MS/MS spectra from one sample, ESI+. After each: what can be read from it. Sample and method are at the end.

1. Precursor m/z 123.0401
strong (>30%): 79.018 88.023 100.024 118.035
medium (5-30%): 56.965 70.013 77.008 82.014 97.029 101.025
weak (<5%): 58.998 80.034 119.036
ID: Not annotated. Observed at 14 s.

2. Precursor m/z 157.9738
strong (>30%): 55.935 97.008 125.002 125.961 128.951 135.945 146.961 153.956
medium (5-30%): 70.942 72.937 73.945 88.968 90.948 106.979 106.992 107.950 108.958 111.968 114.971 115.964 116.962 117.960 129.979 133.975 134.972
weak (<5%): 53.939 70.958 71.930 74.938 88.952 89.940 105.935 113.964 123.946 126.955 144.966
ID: Likely inorganic or metal-containing ion. Observed at 14 s.

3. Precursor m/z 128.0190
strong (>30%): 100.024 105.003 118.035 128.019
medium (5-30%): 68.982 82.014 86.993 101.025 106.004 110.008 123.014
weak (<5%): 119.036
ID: Likely magnesium adduct ion: MgC3H6NO3+. Observed at 14 s.

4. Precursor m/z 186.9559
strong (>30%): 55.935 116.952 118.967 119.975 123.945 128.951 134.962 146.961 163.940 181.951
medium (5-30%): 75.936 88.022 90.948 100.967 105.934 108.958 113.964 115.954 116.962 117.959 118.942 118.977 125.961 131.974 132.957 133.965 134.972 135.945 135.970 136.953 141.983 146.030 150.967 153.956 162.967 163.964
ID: Likely inorganic or metal-containing ion. Observed at 14 s.

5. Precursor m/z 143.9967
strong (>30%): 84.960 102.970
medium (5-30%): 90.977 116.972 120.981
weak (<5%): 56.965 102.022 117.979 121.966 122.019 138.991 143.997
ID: Likely inorganic or metal-containing ion. Observed at 15 s.

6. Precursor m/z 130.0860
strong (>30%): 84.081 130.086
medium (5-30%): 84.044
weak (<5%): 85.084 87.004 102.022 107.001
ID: Precursor loses CH2O2 to 84.081, C2H6O to 84.044. Peaks explained: 84.081 C5H10N+, 84.044 C4H6NO+. [M+H]+ of C6H11NO2; best candidate, uncertain: Pipecolic acid, O=C(O)C1CCCCN1. Likely class: Carboxylic acids and derivatives. Observed at 16 s.
Possible structures for C6H11NO2 [M+H]+ (probability): Pipecolic acid, O=C(O)C1CCCCN1 (0.69); not listed (0.31)

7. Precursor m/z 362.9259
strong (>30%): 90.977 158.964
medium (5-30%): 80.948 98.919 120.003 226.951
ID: Likely salt cluster ion: C5H5O10Na6+. Observed at 17 s.

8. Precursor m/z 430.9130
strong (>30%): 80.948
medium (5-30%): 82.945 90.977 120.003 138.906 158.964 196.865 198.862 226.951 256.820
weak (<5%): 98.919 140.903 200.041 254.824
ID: Likely inorganic or metal-containing ion. Observed at 17 s.

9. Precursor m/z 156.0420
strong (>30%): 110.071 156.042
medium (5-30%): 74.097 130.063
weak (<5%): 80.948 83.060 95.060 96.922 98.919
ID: No confident match or formula. Observed at 17 s.

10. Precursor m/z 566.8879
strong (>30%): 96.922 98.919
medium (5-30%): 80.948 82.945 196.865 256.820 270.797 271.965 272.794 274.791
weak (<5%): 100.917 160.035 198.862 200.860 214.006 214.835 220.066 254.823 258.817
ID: Likely inorganic or metal-containing ion. Observed at 18 s.

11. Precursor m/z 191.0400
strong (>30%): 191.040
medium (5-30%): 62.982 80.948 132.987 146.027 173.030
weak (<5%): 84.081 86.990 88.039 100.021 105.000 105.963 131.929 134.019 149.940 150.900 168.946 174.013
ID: Precursor loses NH3 to 174.013, H2O to 173.030. Observed at 21 s.

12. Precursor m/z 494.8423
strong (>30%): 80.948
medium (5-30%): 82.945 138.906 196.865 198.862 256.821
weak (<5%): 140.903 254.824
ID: Likely inorganic or metal-containing ion. Observed at 21 s.

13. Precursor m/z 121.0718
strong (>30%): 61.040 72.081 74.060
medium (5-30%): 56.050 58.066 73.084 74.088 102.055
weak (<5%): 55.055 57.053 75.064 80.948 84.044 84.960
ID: Ion formula probably C2H9N4O2+. This spectrum alone may not be enough to confirm it. Observed at 21 s.

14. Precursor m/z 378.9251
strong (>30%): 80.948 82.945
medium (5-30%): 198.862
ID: Likely inorganic or metal-containing ion. Observed at 22 s.

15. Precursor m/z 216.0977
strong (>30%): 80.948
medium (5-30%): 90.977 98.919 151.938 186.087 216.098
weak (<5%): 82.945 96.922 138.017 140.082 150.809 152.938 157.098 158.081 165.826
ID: Precursor loses CH2O to 186.087. Ion formula probably C8H14N3O4+. This spectrum alone may not be enough to confirm it. Much of the strong signal is not assigned to this ion. Observed at 22 s.

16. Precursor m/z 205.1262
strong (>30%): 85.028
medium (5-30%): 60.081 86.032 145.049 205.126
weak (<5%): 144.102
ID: Ion formula C9H18NO4+; adduct and structure open. Likely class: Carboxylic acids and derivatives. The selected precursor is its M+1 isotope peak. Observed at 23 s.

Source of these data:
Organism or sample type: Homo sapiens
Acquired on: Q Exactive
Study design: NIST SRM 1950 human serum was extracted and serially diluted to benchmark feature-based molecular networking. Dilution factors were run in triplicate with control samples, blanks, QCs and washes.
Sample: dose: dilution factor 0.5; extract: 80% ethanol; material: serum (NIST SRM 1950); method: C18 Polar column, Q Exactive, LC-MS/MS
Title: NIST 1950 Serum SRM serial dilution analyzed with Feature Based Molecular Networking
Keywords: Benchmark
